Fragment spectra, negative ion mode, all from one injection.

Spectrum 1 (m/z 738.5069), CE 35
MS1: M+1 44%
279.2329, 1.00 C18H31O2-
280.2366, 0.17
381.0105, 0.02
409.2443, 0.03
458.2685, 0.09 C23H41NO6P-
476.2796, 0.04 C23H43NO7P-
Result: Ion C41H73NO8P-, likely [M-H]- of C41H74NO8P; structure open. Elutes at 97.6 min.

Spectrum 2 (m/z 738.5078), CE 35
279.2329, 1.00 C18H31O2-
280.2364, 0.15
409.2592, 0.05
458.2689, 0.09 C23H41NO6P-
476.2814, 0.03
Result: Ion C41H73NO8P-, likely [M-H]- of C41H74NO8P; structure open. Elutes at 98.8 min.

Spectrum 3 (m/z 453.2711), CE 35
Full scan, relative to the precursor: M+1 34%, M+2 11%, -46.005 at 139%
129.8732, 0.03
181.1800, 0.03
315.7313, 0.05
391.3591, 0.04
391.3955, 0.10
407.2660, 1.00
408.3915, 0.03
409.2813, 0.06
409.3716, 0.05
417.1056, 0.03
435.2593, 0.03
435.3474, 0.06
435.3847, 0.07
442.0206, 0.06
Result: Neutral losses: CH2O2 to 407.2660. Tentative formulas, best first: C21H41O10- (31% of fragment height); C22H37N4O6- (33% of fragment height). If C21H41O10-: peaks explained: 409.2813 C20H41O8-, 407.2660 C20H39O8-. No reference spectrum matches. Elutes at 104.2 min.

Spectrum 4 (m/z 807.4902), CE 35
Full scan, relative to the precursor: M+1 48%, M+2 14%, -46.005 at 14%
315.7236, 0.18
321.1947, 0.09
475.5405, 0.10
480.4200, 0.14
485.2773, 0.17 C25H41O9-
516.5117, 0.11
552.5044, 0.24
610.5108, 0.09
628.7328, 0.08
629.0291, 0.09
761.4857, 1.00 C43H69O11- loss of CH2O2
765.7842, 0.09
787.2944, 0.09
805.0750, 0.08
Result: Ion formula probably C44H71O13-. Elutes at 101.7 min.

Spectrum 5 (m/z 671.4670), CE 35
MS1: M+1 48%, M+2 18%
217.9962, 0.09
255.2332, 1.00 C16H31O2-
279.2335, 0.60 C18H31O2-
315.7168, 0.16
391.2261, 0.29 C19H36O6P-
409.2344, 0.30 C19H38O7P-
409.2658, 0.22
415.2039, 0.10
415.2232, 0.14
448.9469, 0.13
502.2819, 0.12
502.3126, 0.09
552.4954, 0.24
662.7820, 0.10
Result: Likely the lipid PA 34:2 (C37H69O8P, [M-H]-). Elutes at 99.0 min.

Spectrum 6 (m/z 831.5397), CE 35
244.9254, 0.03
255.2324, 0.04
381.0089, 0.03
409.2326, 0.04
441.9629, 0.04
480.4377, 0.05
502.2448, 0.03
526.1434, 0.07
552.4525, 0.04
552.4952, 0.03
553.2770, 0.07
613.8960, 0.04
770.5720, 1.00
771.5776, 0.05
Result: Ion formula probably C44H80O12P-. Much of the strong signal is not assigned to this ion. Elutes at 98.6 min.

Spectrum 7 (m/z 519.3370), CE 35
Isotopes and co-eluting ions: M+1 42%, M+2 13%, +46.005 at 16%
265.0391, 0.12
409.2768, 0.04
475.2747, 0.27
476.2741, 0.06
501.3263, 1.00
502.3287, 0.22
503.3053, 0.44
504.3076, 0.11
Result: Neutral losses: H2O to 501.3263. Tentative formulas, best first: C27H51O7S- (71% of fragment height). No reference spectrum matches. Elutes at 103.6 min.

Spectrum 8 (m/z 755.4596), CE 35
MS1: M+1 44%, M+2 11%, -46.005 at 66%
315.7230, 0.05
327.7697, 0.04
384.8984, 0.03
386.0033, 0.03
409.2694, 0.06
428.4906, 0.05
447.2188, 0.05
482.6964, 0.03
502.2833, 0.09
604.0466, 0.03
690.6379, 0.14
709.4547, 1.00 C39H65O11- loss of CH2O2
736.3702, 0.03
738.7769, 0.03
Result: Ion formula probably C40H67O13-. Elutes at 102.8 min.

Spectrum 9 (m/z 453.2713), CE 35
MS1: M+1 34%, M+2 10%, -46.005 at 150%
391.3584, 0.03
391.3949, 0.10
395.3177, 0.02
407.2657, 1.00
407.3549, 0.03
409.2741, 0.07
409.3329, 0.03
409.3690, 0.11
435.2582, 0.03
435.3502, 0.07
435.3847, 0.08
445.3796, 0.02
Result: Neutral losses: CH2O2 to 407.2657. Tentative formulas, best first: C21H41O10- (26% of fragment height); C22H37N4O6- (22% of fragment height). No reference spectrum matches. Elutes at 103.4 min.

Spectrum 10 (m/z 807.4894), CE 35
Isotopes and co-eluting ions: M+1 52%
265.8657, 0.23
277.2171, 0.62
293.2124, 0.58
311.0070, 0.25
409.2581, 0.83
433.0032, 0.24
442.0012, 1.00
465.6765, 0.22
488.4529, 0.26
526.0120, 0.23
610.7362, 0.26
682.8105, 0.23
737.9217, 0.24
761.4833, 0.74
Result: Ion formula probably C44H71O13-. Much of the strong signal is not assigned to this ion. Elutes at 103.9 min.

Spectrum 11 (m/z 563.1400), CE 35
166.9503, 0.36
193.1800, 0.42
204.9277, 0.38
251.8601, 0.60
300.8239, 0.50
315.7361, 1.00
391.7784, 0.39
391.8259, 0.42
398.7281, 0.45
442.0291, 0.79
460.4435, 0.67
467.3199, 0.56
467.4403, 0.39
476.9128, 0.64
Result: Ion formula probably C26H27O14-. Much of the strong signal is not assigned to this ion. Elutes at 105.9 min.

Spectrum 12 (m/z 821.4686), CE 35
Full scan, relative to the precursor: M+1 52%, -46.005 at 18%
249.1859, 0.29 C16H25O2-
250.1897, 0.09
289.1810, 1.00 C18H25O3-
290.1843, 0.38
307.1918, 0.38 C18H27O4-
308.1953, 0.13
507.2607, 0.11 C27H39O9-
525.2714, 0.24 C27H41O10-
526.2753, 0.18
543.2809, 0.09 C27H43O11-
757.4554, 0.23 C43H65O11- loss of CH2O2 + H2O
758.4585, 0.31 C43H66O11-•
775.4658, 0.51 C43H67O12- loss of CH2O2
776.4700, 0.64 C43H68O12-•
Result: Ion formula probably C44H69O14-. Elutes at 100.1 min.

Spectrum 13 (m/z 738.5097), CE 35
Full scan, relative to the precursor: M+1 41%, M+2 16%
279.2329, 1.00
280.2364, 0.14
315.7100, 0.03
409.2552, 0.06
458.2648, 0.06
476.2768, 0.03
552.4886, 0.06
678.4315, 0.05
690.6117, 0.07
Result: No confident formula. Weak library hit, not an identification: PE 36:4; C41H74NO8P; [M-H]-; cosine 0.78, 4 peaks. Elutes at 100.0 min.

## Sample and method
Listed for the study as a whole: Petroselinum crispum, blank sample
Instrument: LTQ-FT (Thermo Fisher Scientific)
Sample metadata: tissue: shoot; treatment: greenhouse grown, 34S labeled; cultivar: Paramount
Study: LC-MS analysis of parsley
